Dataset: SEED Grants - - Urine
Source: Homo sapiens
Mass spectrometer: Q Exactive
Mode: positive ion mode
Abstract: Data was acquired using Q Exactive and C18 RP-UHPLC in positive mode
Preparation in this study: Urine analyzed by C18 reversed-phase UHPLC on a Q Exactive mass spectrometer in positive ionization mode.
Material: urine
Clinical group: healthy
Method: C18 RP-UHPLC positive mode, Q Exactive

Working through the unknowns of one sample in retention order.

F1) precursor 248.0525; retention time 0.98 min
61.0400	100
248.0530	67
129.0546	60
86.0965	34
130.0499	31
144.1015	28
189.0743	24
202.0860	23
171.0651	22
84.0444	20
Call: Tentative composition C10H11NNaO5+. This ion alone may not settle the call.

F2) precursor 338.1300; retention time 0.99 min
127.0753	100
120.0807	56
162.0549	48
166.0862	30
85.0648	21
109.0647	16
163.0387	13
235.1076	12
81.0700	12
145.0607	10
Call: Fragments with one fitting formula: 145.0607 C5H9N2O3+, 127.0753 C7H11O2+, 120.0807 C8H10N+, 109.0647 C7H9O+, 85.0648 C5H9O+, 81.0700 C6H9+.

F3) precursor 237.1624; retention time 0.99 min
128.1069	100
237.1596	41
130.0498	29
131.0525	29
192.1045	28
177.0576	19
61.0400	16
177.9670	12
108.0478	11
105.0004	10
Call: C13H21N2O2+; most likely C13H20N2O2 as [M+H]+. No structure assigned.

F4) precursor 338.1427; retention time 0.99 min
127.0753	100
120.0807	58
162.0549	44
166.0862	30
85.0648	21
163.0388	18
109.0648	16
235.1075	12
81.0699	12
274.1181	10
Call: Tentative composition C13H24NO9+. Estimated probability 0.81.
Peak assignments: 81.0699: C6H9+; 85.0648: C5H9O+; 109.0648: C7H9O+; 127.0753: C7H11O2+; 162.0549: C9H8NO2+; 163.0388: C9H7O3+; 166.0862: C9H12NO2+

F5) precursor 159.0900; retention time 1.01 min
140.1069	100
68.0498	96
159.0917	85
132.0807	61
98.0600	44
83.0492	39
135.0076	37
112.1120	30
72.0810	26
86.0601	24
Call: C10H11N2+; most likely C10H10N2 as [M+H]+. No structure assigned. Some main peaks are unassigned, so the spectrum may be mixed.

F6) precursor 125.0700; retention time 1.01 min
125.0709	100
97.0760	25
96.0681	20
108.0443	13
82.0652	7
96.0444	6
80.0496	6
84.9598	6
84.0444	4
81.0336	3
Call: C6H9N2O+; most likely C6H8N2O as [M+H]+. No structure assigned. Estimated probability 0.83.
Peak assignments: 80.0496: C5H6N+; 81.0336: C5H5O+; 82.0652: C5H8N+; 84.0444: C4H6NO+; 96.0444: C5H6NO+; 97.0760: C5H9N2+; 108.0443: C6H6NO+; 125.0709: precursor

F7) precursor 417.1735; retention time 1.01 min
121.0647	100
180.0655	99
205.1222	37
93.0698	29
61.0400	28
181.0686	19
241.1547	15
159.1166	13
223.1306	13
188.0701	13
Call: Fragments with one fitting formula: 159.1166 C12H15+, 121.0647 C8H9O+, 93.0698 C7H9+.

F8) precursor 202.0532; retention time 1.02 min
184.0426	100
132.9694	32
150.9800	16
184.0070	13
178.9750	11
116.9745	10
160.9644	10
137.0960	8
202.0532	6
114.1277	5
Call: Tentative composition C8H12NO3S+. This ion alone may not settle the call. Estimated probability 0.65.
Peak assignments: 184.0426: C8H10NO2S+; 202.0532: precursor

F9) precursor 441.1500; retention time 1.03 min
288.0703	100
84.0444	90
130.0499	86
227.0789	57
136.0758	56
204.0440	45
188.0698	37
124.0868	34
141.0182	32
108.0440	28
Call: Fragments with one fitting formula: 136.0758 C8H10NO+, 130.0499 C5H8NO3+, 124.0868 C6H10N3+, 84.0444 C4H6NO+.

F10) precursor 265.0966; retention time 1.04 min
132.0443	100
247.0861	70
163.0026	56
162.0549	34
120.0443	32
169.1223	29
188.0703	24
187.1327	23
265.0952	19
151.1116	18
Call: C16H13N2O2+; most likely C16H12N2O2 as [M+H]+. No structure assigned. Estimated probability 0.79.
Possible structures for C16H12N2O2 [M+H]+ (probability): 2-(3-oxo-1,2-dihydroindol-2-yl)-1,2-dihydroindol-3-one, O=C1c2ccccc2NC1C1Nc2ccccc2C1=O 0.29; 3-(2-oxo-1,3-dihydroindol-3-yl)-1,3-dihydroindol-2-one, O=C1Nc2ccccc2C1C1C(=O)Nc2ccccc21 0.05; 1-(3-oxo-1,2-dihydroindol-2-yl)-2H-indol-3-one, O=C1CN(C2Nc3ccccc3C2=O)c2ccccc21 0.04; other 0.62
Peak assignments: 120.0443: C7H6NO+; 132.0443: C8H6NO+; 162.0549: C9H8NO2+; 188.0703: C11H10NO2+; 247.0861: C16H11N2O+; 265.0952: precursor

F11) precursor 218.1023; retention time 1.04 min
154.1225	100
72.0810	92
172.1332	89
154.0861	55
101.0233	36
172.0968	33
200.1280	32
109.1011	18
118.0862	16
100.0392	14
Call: Composition C9H16NO5+; not identified further. Estimated probability 1.00.
Peak assignments: 72.0810: C4H10N+; 100.0392: C4H6NO2+; 101.0233: C4H5O3+; 109.1011: C8H13+; 118.0862: C5H12NO2+; 154.0861: C8H12NO2+; 172.0968: C8H14NO3+

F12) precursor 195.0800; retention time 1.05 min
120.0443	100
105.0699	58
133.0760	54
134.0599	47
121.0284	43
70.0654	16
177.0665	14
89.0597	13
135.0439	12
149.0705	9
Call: Fragments with one fitting formula: 105.0699 C8H9+, 89.0597 C4H9O2+, 70.0654 C4H8N+.

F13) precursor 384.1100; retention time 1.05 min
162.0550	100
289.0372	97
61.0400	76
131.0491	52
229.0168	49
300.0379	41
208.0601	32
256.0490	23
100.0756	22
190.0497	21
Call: Fragments with one fitting formula: 100.0756 C5H10NO+.

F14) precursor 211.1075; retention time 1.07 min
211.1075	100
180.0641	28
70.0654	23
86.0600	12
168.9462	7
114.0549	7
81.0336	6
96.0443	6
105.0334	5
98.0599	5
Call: C10H15N2O3+; most likely C10H14N2O3 as [M+H]+. No structure assigned. Estimated probability 0.94.
Possible structures for C10H14N2O3 [M+H]+ (probability): Cyclic-Pro-hyp, O=C1C2CC(O)CN2C(=O)C2CCCN12 0.26; other 0.74
Peak assignments: 70.0654: C4H8N+; 81.0336: C5H5O+; 86.0600: C4H8NO+; 96.0443: C5H6NO+; 98.0599: C5H8NO+; 105.0334: C7H5O+; 114.0549: C5H8NO2+; 211.1075: precursor

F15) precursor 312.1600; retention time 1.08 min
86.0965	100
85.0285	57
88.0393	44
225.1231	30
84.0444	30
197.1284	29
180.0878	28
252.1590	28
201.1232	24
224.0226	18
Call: Fragments with one fitting formula: 88.0393 C3H6NO2+, 86.0965 C5H12N+, 85.0285 C4H5O2+, 84.0444 C4H6NO+. Candidate ion formulas, none certain: C19H22NO3+ (score 0.22, explains 54%).
